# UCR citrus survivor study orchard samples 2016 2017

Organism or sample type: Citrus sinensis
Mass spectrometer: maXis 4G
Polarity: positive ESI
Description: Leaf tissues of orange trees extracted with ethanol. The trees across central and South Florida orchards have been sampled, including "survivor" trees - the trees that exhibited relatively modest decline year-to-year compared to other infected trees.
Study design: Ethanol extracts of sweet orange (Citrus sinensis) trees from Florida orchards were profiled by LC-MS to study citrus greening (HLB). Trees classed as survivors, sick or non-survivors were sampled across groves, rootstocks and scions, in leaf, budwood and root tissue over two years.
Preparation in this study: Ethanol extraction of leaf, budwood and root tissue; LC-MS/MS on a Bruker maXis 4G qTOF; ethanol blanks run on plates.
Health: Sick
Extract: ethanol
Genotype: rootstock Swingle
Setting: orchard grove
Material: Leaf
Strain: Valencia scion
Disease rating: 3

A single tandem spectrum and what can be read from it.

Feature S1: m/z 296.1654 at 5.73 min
strong (>30%): 296.1637 [precursor] 131.0504 [C9H7O+] 135.0821
medium (5-30%): 166.1229 [C10H16NO+] 167.1228 226.0928 135.0644 120.0593
weak (<5%): 136.0840 151.0758 [C9H11O2+] 257.0703 105.0478 226.9548 90.9765 166.1022 268.9458 291.1303 244.0853
Assignment: Likely formula C19H21NO2 ([M+H]+, ion C19H22NO2+). A better scan would help confirm this.
Candidates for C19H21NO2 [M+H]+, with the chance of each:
39% Herclavine, COc1ccc(CCN(C)C(=O)C=Cc2ccccc2)cc1
5% COc1ccc(C(C)N(C)C(=O)C=Cc2ccccc2)cc1
56% other
